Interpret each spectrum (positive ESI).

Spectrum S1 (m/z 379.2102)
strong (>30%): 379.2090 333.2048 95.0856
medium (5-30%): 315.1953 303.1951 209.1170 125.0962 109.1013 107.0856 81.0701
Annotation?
Precursor loses CH2O2 to 333.2048, CH2O2 + H2O to 315.1953. Assigned ions: 333.2048 C20H29O4+, 315.1953 C20H27O3+, 125.0962 C8H13O+, 109.1013 C8H13+, 107.0856 C8H11+, 95.0856 C7H11+. Likely formula C21H30O6 ([M+H]+, ion C21H31O6+). It comes off at 4.3 min.

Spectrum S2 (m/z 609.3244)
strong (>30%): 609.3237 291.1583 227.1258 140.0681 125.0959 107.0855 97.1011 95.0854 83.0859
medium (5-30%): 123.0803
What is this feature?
Small ions: 107.0855 C8H11+, 97.1011 C7H13+, 95.0854 C7H11+, 83.0859 C6H11+. Formula: undetermined. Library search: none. It comes off at 4.3 min.

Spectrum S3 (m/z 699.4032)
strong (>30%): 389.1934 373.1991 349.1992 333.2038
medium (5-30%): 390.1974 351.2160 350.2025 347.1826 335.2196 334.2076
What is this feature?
Formula: undetermined. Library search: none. It comes off at 4.3 min.

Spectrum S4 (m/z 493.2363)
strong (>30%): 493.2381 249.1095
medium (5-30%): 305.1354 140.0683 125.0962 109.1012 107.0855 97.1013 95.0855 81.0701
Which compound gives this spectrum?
Fragments: 305.1354 C15H22NaO5+, 249.1095 C12H18NaO4+. Likely formula C24H38O9 ([M+Na]+, ion C24H38NaO9+). It comes off at 4.4 min.

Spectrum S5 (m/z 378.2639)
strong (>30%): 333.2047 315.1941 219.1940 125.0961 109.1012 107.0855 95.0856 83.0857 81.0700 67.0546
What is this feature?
Precursor loses C2H7N to 333.2047. Fragment formulas: 333.2047 C20H29O4+, 125.0961 C8H13O+, 109.1012 C8H13+, 95.0856 C7H11+. Best ion formula, uncertain: C22H36NO4+. It comes off at 4.4 min.

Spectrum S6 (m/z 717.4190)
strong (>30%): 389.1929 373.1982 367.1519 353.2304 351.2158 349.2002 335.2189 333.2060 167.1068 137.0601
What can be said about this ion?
Main product ions: 373.1982 C22H29O5+, 351.2158 C20H31O5+. Best ion formula, uncertain: C40H61O11+. It comes off at 4.4 min.

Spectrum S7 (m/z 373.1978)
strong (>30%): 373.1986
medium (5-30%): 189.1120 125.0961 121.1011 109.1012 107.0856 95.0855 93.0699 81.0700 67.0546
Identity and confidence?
Likely formula C20H30O5 ([M+Na]+, ion C20H30NaO5+). A better scan would help confirm this. It comes off at 4.4 min.

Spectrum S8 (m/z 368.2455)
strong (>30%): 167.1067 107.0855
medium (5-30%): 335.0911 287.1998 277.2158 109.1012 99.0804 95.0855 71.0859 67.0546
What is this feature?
Small ions: 109.1012 C8H13+, 107.0855 C8H11+, 95.0855 C7H11+, 71.0859 C5H11+, 67.0546 C5H7+. Ranked ion formulas (unconfirmed): C20H34NO5+, score 0.21. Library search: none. It comes off at 4.4 min.

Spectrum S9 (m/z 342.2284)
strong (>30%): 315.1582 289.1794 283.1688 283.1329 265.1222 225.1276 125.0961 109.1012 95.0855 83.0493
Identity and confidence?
Small ions: 109.1012 C8H13+, 95.0855 C7H11+. Formula: undetermined. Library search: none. It comes off at 4.4 min.

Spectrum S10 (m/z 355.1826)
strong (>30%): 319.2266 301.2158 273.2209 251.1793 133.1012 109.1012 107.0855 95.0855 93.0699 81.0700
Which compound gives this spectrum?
Small ions: 109.1012 C8H13+, 107.0855 C8H11+, 95.0855 C7H11+, 93.0699 C7H9+, 81.0700 C6H9+. Formula: undetermined. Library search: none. It comes off at 4.4 min.

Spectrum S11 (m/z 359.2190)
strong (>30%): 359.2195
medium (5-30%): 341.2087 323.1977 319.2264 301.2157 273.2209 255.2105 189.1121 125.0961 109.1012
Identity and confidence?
Precursor loses H2O to 341.2087, 2 H2O to 323.1977, C3H2O3 to 273.2209. Assigned ions: 341.2087 C20H30NaO3+, 255.2105 C19H27+, 189.1121 C9H17O4+, 125.0961 C8H13O+, 109.1012 C8H13+. Best ion formula, uncertain: C20H32NaO4+. It comes off at 4.4 min.
Possible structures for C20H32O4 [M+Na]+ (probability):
  Prostaglandin A1, CCCCCC(O)C=CC1C=CC(=O)C1CCCCCCC(=O)O, p=30%
  not listed, p=70%

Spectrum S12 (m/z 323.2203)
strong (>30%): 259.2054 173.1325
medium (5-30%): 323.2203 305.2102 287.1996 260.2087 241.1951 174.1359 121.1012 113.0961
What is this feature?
Precursor loses H2O to 305.2102, 2 H2O to 287.1996, CH2O2 + H2O to 259.2054. Fragments: 259.2054 C18H27O+, 173.1325 C13H17+. Likely formula C19H30O4 ([M+H]+, ion C19H31O4+). It comes off at 4.4 min.

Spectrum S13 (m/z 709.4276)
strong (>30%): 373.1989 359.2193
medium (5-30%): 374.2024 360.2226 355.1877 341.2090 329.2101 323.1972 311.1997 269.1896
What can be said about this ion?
Best ion formula, uncertain: C40H62NaO9+. It comes off at 4.4 min.

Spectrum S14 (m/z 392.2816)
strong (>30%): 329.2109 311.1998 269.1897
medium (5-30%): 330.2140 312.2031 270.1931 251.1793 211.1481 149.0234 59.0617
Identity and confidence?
Main product ions: 329.2109 C21H29O3+, 311.1998 C21H27O2+. Likely formula C23H34O4 ([M+NH4]+, ion C23H38NO4+). It comes off at 4.5 min.

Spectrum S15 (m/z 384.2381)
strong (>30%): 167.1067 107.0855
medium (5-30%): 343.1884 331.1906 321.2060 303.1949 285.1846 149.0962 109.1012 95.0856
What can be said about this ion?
Likely formula C20H30O6 ([M+NH4]+, ion C20H34NO6+). Class: Prenol lipids. A better scan would help confirm this. It comes off at 4.5 min.

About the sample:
Sample origin: Mus musculus
MS platform: Q Exactive
Preparation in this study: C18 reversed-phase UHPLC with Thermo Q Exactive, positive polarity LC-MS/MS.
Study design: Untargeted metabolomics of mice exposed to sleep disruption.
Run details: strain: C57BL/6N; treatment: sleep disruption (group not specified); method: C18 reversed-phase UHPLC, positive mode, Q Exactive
Data set: ONR MouseStudy
